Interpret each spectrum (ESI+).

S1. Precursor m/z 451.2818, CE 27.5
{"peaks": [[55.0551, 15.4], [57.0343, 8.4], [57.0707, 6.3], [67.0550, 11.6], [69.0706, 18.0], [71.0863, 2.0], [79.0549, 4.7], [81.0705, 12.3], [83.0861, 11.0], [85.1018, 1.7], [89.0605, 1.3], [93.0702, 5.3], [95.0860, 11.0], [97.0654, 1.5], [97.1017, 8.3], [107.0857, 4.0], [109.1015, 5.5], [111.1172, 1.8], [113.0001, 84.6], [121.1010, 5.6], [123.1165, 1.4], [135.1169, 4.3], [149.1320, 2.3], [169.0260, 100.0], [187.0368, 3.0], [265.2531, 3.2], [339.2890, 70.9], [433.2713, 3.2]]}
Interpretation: Tentatively CCCCCCCCC=CCCCCCCCC(=O)OCC(O)COP(=O)(O)OC or a related isomer (C22H43O7P, [M+H]+). Class: Glycerophospholipids. (p = 0.50).
Assigned peaks: 55.0551 = C4H7+; 57.0343 = C3H5O+; 57.0707 = C4H9+; 67.0550 = C5H7+; 69.0706 = C5H9+; 79.0549 = C6H7+; 81.0705 = C6H9+; 83.0861 = C6H11+; 93.0702 = C7H9+; 95.0860 = C7H11+; 97.1017 = C7H13+; 107.0857 = C8H11+; 109.1015 = C8H13+; 113.0001 = CH6O4P+; 121.1010 = C9H13+; 135.1169 = C10H15+; 169.0260 = C4H10O5P+; 339.2890 = C21H39O3+
Possible structures for C22H43O7P [M+H]+ (probability): CCCCCCCCC=CCCCCCCCC(=O)OCC(O)COP(=O)(O)OC, p=50%; CCCCCCCCC=CCCCCCCCC(=O)OC(CO)COP(=O)(O)OC, p=7%; none of these, p=43%

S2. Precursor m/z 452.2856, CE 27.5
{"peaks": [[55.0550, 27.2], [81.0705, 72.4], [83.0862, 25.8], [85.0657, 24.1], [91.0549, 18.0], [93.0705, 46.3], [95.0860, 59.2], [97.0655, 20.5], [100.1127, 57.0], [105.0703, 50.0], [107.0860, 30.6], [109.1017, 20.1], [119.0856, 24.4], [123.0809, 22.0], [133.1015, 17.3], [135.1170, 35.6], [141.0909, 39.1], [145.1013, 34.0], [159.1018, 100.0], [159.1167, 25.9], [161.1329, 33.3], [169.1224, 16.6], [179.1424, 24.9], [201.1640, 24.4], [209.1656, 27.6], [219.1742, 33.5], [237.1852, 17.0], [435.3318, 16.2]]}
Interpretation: Ion formula probably C21H42NO9+. (p = 0.83).
Assigned peaks: 55.0550 = C4H7+; 81.0705 = C6H9+; 83.0862 = C6H11+; 85.0657 = C5H9O+; 91.0549 = C7H7+; 93.0705 = C7H9+; 95.0860 = C7H11+; 97.0655 = C6H9O+; 105.0703 = C8H9+; 107.0860 = C8H11+; 109.1017 = C8H13+; 119.0856 = C9H11+; 123.0809 = C8H11O+; 133.1015 = C10H13+; 135.1170 = C10H15+; 141.0909 = C8H13O2+; 145.1013 = C11H13+; 159.1018 = C8H15O3+; 159.1167 = C12H15+; 161.1329 = C12H17+; 169.1224 = C10H17O2+; 179.1424 = C12H19O+; 201.1640 = C15H21+; 219.1742 = C15H23O+; 237.1852 = C15H25O2+

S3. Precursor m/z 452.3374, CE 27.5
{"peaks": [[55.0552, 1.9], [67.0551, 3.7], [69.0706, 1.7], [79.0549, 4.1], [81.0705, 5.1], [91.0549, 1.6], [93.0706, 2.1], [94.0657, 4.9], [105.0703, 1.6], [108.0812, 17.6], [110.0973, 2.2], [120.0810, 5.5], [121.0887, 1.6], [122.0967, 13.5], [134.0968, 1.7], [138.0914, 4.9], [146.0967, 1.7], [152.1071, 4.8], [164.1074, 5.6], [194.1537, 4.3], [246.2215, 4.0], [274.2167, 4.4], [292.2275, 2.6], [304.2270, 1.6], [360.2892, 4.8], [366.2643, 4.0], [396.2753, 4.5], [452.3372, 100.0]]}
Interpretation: Ion formula probably C26H46NO5+. (p = 0.61).
Assigned peaks: 55.0552 = C4H7+; 67.0551 = C5H7+; 69.0706 = C5H9+; 79.0549 = C6H7+; 81.0705 = C6H9+; 91.0549 = C7H7+; 93.0706 = C7H9+; 94.0657 = C6H8N+; 105.0703 = C8H9+; 108.0812 = C7H10N+; 110.0973 = C7H12N+; 120.0810 = C8H10N+; 122.0967 = C8H12N+; 134.0968 = C9H12N+; 138.0914 = C8H12NO+; 146.0967 = C10H12N+; 152.1071 = C9H14NO+; 164.1074 = C10H14NO+; 194.1537 = C12H20NO+; 246.2215 = C17H28N+; 274.2167 = C18H28NO+; 292.2275 = C18H30NO2+; 304.2270 = C19H30NO2+; 360.2892 = C23H38NO2+ (loss of C3H8O3); 366.2643 = C21H36NO4+ (loss of C5H10O); 396.2753 = C22H38NO5+ (loss of C4H8); 452.3372 = precursor

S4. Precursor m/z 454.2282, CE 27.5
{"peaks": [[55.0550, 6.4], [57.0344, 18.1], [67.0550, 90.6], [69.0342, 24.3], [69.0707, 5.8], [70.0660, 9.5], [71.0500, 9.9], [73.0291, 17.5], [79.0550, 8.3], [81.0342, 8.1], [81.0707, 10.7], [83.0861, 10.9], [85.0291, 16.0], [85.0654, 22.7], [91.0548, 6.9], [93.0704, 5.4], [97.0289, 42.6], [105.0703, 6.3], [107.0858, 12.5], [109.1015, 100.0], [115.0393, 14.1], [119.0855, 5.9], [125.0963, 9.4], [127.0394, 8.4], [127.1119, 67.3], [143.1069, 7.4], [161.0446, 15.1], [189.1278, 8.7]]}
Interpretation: Ion C19H36NO11+, likely [M+NH4]+ of C19H32O11; structure open. (p = 0.80).
Assigned peaks: 55.0550 = C4H7+; 57.0344 = C3H5O+; 67.0550 = C5H7+; 69.0342 = C4H5O+; 69.0707 = C5H9+; 71.0500 = C4H7O+; 73.0291 = C3H5O2+; 79.0550 = C6H7+; 81.0342 = C5H5O+; 81.0707 = C6H9+; 83.0861 = C6H11+; 85.0291 = C4H5O2+; 85.0654 = C5H9O+; 91.0548 = C7H7+; 93.0704 = C7H9+; 97.0289 = C5H5O2+; 105.0703 = C8H9+; 107.0858 = C8H11+; 109.1015 = C8H13+; 115.0393 = C5H7O3+; 119.0855 = C9H11+; 125.0963 = C8H13O+; 127.0394 = C6H7O3+; 127.1119 = C8H15O+; 143.1069 = C8H15O2+; 161.0446 = C6H9O5+; 189.1278 = C13H17O+

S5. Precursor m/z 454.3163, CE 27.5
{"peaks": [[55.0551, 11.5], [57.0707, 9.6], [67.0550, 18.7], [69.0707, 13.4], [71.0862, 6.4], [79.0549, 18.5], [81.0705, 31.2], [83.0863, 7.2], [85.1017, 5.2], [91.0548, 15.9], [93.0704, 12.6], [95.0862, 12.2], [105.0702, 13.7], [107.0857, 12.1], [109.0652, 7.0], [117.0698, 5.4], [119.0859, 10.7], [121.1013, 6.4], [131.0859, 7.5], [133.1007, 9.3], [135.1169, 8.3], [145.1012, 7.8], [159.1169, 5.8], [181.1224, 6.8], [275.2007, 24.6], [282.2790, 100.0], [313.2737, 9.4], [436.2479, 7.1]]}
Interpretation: Ion formula probably C25H44NO6+. The call may need more than this one scan. (p = 0.66).
Assigned peaks: 55.0551 = C4H7+; 57.0707 = C4H9+; 67.0550 = C5H7+; 69.0707 = C5H9+; 71.0862 = C5H11+; 79.0549 = C6H7+; 81.0705 = C6H9+; 83.0863 = C6H11+; 85.1017 = C6H13+; 91.0548 = C7H7+; 93.0704 = C7H9+; 95.0862 = C7H11+; 105.0702 = C8H9+; 107.0857 = C8H11+; 109.0652 = C7H9O+; 117.0698 = C9H9+; 119.0859 = C9H11+; 121.1013 = C9H13+; 131.0859 = C10H11+; 133.1007 = C10H13+; 135.1169 = C10H15+; 145.1012 = C11H13+; 159.1169 = C12H15+; 181.1224 = C11H17O2+; 275.2007 = C18H27O2+; 282.2790 = C18H36NO+; 313.2737 = C19H37O3+

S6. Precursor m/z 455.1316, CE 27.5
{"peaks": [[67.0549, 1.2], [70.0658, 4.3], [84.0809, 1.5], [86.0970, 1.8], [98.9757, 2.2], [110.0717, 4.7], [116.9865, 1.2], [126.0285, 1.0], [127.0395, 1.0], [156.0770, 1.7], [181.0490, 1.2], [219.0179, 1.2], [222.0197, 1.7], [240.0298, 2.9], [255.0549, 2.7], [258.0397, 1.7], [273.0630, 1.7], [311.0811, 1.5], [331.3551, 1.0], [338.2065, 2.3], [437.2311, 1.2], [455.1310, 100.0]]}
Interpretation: Small ions: 156.0770 C6H10N3O2+, 127.0395 C6H7O3+, 110.0717 C5H8N3+, 86.0970 C5H12N+, 84.0809 C5H10N+. Often a marker: 110.0717 (histidine immonium), 86.0970 (leucine or isoleucine immonium), 84.0809 (lysine or pipecolate immonium); isomers are possible.

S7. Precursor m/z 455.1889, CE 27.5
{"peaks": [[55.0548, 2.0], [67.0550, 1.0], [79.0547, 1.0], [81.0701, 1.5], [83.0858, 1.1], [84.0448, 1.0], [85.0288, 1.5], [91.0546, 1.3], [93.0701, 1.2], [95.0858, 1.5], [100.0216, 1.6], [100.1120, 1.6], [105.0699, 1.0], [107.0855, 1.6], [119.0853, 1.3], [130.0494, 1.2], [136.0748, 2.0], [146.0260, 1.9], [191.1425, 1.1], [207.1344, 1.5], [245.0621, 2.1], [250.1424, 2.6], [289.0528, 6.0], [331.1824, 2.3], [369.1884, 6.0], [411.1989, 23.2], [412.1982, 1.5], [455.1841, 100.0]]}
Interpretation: Neutral losses: CO2 to 411.1989, C3H2O3 to 369.1884. Small ions: 119.0853 C9H11+, 107.0855 C8H11+, 100.1120 C6H14N+, 95.0858 C7H11+, 93.0701 C7H9+, 91.0546 C7H7+, 85.0288 C4H5O2+, 81.0701 C6H9+.

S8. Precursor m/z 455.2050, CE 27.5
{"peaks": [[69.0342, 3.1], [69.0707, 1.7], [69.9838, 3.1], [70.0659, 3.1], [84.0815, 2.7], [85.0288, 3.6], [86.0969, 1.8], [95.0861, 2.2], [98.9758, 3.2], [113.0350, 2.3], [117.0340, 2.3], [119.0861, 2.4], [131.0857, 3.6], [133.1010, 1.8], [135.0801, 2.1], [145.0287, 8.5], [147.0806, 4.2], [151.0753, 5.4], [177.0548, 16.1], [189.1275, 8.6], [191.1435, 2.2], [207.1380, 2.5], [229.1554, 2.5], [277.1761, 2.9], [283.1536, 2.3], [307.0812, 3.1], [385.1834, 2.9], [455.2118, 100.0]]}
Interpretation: Small ions: 133.1010 C10H13+, 131.0857 C10H11+, 119.0861 C9H11+, 113.0350 C4H5N2O2+, 95.0861 C7H11+, 86.0969 C5H12N+, 85.0288 C4H5O2+.

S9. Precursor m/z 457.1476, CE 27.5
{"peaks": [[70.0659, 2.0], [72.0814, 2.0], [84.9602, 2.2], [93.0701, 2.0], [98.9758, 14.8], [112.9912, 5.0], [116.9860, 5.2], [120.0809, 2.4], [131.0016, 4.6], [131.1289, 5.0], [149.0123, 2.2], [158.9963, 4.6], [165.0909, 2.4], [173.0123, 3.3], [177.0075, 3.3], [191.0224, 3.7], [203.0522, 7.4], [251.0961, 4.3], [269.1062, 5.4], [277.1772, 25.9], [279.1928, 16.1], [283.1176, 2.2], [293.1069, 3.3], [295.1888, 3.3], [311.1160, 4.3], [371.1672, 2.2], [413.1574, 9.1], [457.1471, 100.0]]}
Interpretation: Neutral losses: CO2 to 413.1574. Small ions: 131.1289 C5H15N4+, 120.0809 C8H10N+, 93.0701 C7H9+.

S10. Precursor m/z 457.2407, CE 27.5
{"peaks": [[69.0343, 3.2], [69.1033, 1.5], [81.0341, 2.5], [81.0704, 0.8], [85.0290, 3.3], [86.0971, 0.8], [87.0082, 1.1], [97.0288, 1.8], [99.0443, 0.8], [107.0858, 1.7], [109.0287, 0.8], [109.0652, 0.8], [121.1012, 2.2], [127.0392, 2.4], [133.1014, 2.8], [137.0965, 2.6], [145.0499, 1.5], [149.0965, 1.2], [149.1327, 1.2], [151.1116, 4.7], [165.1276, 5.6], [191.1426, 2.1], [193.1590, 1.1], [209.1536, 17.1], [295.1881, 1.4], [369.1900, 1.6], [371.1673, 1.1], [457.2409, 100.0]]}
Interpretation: Small ions: 165.1276 C11H17O+, 151.1116 C10H15O+, 149.1327 C11H17+, 149.0965 C10H13O+, 145.0499 C6H9O4+, 137.0965 C9H13O+, 133.1014 C10H13+, 127.0392 C6H7O3+, 121.1012 C9H13+, 107.0858 C8H11+, 97.0288 C5H5O2+, 87.0082 C3H3O3+, 85.0290 C4H5O2+. Candidate ion formulas, none certain: C21H38NaO9+, score 0.45.

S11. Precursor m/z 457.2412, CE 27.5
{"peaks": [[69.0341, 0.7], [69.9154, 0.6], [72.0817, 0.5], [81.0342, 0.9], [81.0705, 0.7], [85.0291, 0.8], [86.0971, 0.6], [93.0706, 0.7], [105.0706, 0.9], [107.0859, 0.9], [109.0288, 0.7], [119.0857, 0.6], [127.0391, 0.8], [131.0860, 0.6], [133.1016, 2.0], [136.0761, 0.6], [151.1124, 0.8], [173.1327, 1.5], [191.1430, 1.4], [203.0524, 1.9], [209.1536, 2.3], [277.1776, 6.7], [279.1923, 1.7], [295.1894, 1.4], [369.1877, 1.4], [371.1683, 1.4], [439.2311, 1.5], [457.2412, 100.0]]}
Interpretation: Ion formula probably C21H38NaO9+. (p = 0.83).
Assigned peaks: 69.0341 = C4H5O+; 81.0342 = C5H5O+; 81.0705 = C6H9+; 85.0291 = C4H5O2+; 93.0706 = C7H9+; 105.0706 = C8H9+; 107.0859 = C8H11+; 109.0288 = C6H5O2+; 119.0857 = C9H11+; 127.0391 = C6H7O3+; 131.0860 = C10H11+; 133.1016 = C10H13+; 151.1124 = C10H15O+; 173.1327 = C13H17+; 191.1430 = C13H19O+; 203.0524 = C6H12NaO6+; 209.1536 = C13H21O2+; 277.1776 = C15H26NaO3+; 369.1877 = C17H30NaO7+ (loss of C4H8O2); 371.1683 = C16H28NaO8+ (loss of C5H10O); 439.2311 = C21H36NaO8+ (loss of H2O); 457.2412 = precursor

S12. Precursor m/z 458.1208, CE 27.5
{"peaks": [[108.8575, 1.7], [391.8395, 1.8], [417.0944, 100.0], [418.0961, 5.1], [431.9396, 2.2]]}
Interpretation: Candidate ion formulas, none certain: C24H21NNaO7+, score 0.36.

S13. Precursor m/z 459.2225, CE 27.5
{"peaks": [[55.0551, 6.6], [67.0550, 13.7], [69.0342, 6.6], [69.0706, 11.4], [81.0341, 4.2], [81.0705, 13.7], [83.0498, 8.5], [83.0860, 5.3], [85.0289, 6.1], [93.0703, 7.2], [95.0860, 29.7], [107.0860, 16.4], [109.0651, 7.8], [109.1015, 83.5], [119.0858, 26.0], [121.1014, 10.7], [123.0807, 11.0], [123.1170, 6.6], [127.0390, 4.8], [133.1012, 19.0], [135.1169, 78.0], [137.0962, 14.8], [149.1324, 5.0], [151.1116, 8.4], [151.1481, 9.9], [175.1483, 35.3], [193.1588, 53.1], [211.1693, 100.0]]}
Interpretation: Tentatively CC1=CC(=O)CC(C)(C)C1CCC(C)OC1OC(COC(=O)CC(=O)O)C(O)C(O)C1O or a related isomer (C22H34O10, [M+H]+). Class: Fatty Acyls. (p = 0.69).
Assigned peaks: 55.0551 = C4H7+; 67.0550 = C5H7+; 69.0342 = C4H5O+; 69.0706 = C5H9+; 81.0341 = C5H5O+; 81.0705 = C6H9+; 83.0498 = C5H7O+; 83.0860 = C6H11+; 85.0289 = C4H5O2+; 93.0703 = C7H9+; 95.0860 = C7H11+; 107.0860 = C8H11+; 109.0651 = C7H9O+; 109.1015 = C8H13+; 119.0858 = C9H11+; 121.1014 = C9H13+; 123.0807 = C8H11O+; 123.1170 = C9H15+; 127.0390 = C6H7O3+; 133.1012 = C10H13+; 135.1169 = C10H15+; 137.0962 = C9H13O+; 149.1324 = C11H17+; 151.1116 = C10H15O+; 151.1481 = C11H19+; 175.1483 = C13H19+; 193.1588 = C13H21O+; 211.1693 = C13H23O2+
Possible structures for C22H34O10 [M+H]+ (probability): CC1=CC(=O)CC(C)(C)C1CCC(C)OC1OC(COC(=O)CC(=O)O)C(O)C(O)C1O, p=69%; none of these, p=31%

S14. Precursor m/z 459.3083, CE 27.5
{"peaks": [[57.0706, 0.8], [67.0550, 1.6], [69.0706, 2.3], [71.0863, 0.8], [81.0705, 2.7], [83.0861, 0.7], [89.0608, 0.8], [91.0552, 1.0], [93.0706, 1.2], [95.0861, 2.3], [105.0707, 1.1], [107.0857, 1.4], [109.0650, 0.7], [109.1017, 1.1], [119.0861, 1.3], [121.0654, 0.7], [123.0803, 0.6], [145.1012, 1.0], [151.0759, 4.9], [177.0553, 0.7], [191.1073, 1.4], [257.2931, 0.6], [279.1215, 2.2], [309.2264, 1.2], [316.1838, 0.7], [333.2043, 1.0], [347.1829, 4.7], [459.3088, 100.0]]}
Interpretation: Ion formula probably C26H44NaO5+. (p = 0.57).
Assigned peaks: 57.0706 = C4H9+; 67.0550 = C5H7+; 69.0706 = C5H9+; 71.0863 = C5H11+; 81.0705 = C6H9+; 83.0861 = C6H11+; 91.0552 = C7H7+; 93.0706 = C7H9+; 95.0861 = C7H11+; 105.0707 = C8H9+; 107.0857 = C8H11+; 109.0650 = C7H9O+; 109.1017 = C8H13+; 119.0861 = C9H11+; 121.0654 = C8H9O+; 123.0803 = C8H11O+; 145.1012 = C11H13+; 151.0759 = C9H11O2+; 177.0553 = C10H9O3+; 191.1073 = C12H15O2+; 279.1215 = C13H20NaO5+; 333.2043 = C18H30NaO4+; 347.1829 = C18H28NaO5+; 459.3088 = precursor

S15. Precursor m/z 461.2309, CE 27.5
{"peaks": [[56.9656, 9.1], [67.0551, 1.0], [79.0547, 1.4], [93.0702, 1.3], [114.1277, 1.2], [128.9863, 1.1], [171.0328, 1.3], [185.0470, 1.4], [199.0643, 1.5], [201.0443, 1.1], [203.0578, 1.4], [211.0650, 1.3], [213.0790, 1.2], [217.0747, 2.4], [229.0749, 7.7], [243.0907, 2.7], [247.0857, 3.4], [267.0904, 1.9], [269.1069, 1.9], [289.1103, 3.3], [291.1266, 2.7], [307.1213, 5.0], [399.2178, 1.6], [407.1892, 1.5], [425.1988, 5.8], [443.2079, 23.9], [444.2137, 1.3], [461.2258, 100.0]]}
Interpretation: Small ions: 114.1277 C7H16N+, 93.0702 C7H9+, 79.0547 C6H7+.

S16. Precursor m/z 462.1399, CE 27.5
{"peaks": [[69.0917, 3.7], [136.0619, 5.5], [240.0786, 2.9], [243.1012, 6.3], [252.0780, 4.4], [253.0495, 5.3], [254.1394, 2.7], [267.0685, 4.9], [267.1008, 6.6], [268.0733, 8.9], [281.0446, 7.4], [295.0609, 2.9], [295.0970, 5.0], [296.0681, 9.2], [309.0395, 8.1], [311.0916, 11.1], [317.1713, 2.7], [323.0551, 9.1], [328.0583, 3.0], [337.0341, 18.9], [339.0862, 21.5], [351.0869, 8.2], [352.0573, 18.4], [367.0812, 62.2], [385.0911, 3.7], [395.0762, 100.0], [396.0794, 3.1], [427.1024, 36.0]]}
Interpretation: Ion C22H24NO10+, likely [M+NH4]+ of C22H20O10; structure open. (p = 0.82).
Assigned peaks: 243.1012 = C15H15O3+; 253.0495 = C15H9O4+; 281.0446 = C16H9O5+; 295.0970 = C18H15O4+; 311.0916 = C18H15O5+; 339.0862 = C19H15O6+; 351.0869 = C20H15O6+; 352.0573 = C19H12O7+•; 367.0812 = C20H15O7+ (loss of C2H9NO3); 395.0762 = C21H15O8+ (loss of CH9NO2); 427.1024 = C22H19O9+ (loss of H2O + NH3)

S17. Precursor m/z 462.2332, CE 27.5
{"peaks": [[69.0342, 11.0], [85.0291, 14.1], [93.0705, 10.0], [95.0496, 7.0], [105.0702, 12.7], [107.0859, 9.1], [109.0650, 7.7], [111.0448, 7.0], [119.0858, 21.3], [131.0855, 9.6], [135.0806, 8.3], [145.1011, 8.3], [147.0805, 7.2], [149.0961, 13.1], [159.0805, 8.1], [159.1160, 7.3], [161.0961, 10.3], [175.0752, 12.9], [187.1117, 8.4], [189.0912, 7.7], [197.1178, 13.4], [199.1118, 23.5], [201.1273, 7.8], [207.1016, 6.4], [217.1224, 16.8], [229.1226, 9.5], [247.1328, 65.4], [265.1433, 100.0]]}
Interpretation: Tentatively dihydrophaseic acid 4-O-glucoside, CC(C=CC1(O)C2(C)COC1(C)CC(OC1OC(CO)C(O)C(O)C1O)C2)=CC(=O)O or a related isomer (C21H32O10, [M+NH4]+). Class: Prenol lipids. (p = 0.65).
Assigned peaks: 69.0342 = C4H5O+; 85.0291 = C4H5O2+; 93.0705 = C7H9+; 95.0496 = C6H7O+; 105.0702 = C8H9+; 107.0859 = C8H11+; 109.0650 = C7H9O+; 111.0448 = C6H7O2+; 119.0858 = C9H11+; 131.0855 = C10H11+; 135.0806 = C9H11O+; 145.1011 = C11H13+; 147.0805 = C10H11O+; 149.0961 = C10H13O+; 159.0805 = C11H11O+; 161.0961 = C11H13O+; 175.0752 = C11H11O2+; 187.1117 = C13H15O+; 189.0912 = C12H13O2+; 197.1178 = C11H17O3+; 199.1118 = C14H15O+; 201.1273 = C14H17O+; 207.1016 = C12H15O3+; 217.1224 = C14H17O2+; 229.1226 = C15H17O2+; 247.1328 = C15H19O3+; 265.1433 = C15H21O4+
Possible structures for C21H32O10 [M+NH4]+ (probability): dihydrophaseic acid 4-O-glucoside, CC(C=CC1(O)C2(C)COC1(C)CC(OC1OC(CO)C(O)C(O)C1O)C2)=CC(=O)O, p=41%; CC1C2(OC3OC(CO)C(O)C(O)C3O)CC34CC(=O)OC3(CC(O)C4C)C1(C)CO2, p=11%; none of these, p=48%

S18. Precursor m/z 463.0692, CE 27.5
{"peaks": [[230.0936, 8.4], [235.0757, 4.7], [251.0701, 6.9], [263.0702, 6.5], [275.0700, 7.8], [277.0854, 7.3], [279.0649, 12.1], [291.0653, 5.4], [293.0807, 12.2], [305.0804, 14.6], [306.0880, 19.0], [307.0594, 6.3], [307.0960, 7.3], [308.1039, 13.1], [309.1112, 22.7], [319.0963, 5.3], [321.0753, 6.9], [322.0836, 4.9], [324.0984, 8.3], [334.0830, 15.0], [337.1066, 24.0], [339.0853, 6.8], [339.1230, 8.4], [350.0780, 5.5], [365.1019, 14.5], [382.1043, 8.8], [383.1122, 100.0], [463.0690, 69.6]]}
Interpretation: Ion formula probably C21H19O10S+. (p = 0.61).
Assigned peaks: 235.0757 = C16H11O2+; 251.0701 = C16H11O3+; 263.0702 = C17H11O3+; 275.0700 = C18H11O3+; 277.0854 = C18H13O3+; 279.0649 = C17H11O4+; 291.0653 = C18H11O4+; 293.0807 = C18H13O4+; 305.0804 = C19H13O4+; 307.0960 = C19H15O4+; 308.1039 = C19H16O4+•; 319.0963 = C20H15O4+; 321.0753 = C19H13O5+; 334.0830 = C20H14O5+•; 337.1066 = C20H17O5+; 339.1230 = C20H19O5+; 365.1019 = C21H17O6+ (loss of H2O4S); 383.1122 = C21H19O7+ (loss of SO3); 463.0690 = precursor

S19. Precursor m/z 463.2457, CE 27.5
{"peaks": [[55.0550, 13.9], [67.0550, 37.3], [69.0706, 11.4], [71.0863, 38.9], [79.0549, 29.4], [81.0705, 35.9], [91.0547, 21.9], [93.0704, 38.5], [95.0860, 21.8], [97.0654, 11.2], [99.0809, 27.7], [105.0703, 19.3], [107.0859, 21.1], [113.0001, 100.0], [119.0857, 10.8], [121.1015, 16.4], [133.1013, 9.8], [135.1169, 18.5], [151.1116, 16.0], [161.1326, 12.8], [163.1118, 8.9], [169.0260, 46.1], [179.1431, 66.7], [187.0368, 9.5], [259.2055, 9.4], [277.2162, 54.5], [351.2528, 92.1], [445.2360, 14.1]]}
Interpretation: Neutral losses: H2O to 445.2360. Candidate ion formulas, none certain: C22H40O8P+, score 0.84; C27H36NaO5+, score 0.14. If right, neutral C22H39O8P, [M+H]+. If C22H40O8P+: peaks explained: 445.2360 C22H38O7P+, 351.2528 C21H35O4+, 277.2162 C18H29O2+, 259.2055 C18H27O+, 187.0368 C4H12O6P+, 179.1431 C12H19O+, 169.0260 C4H10O5P+, 163.1118 C11H15O+, 161.1326 C12H17+, 151.1116 C10H15O+, 135.1169 C10H15+, 133.1013 C10H13+, 121.1015 C9H13+, 119.0857 C9H11+, 113.0001 CH6O4P+, 107.0859 C8H11+, 105.0703 C8H9+, 99.0809 C6H11O+, 97.0654 C6H9O+, 95.0860 C7H11+, 93.0704 C7H9+, 91.0547 C7H7+, 81.0705 C6H9+, 79.0549 C6H7+, 71.0863 C5H11+, 69.0706 C5H9+, 67.0550 C5H7+, 55.0550 C4H7+.

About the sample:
Source given for the study: Rostellularia procumbens
Acquired on: Q Exactive
Study: Reference metabolome of Rostellularia procumbens, several tissues, redundant spectra removed
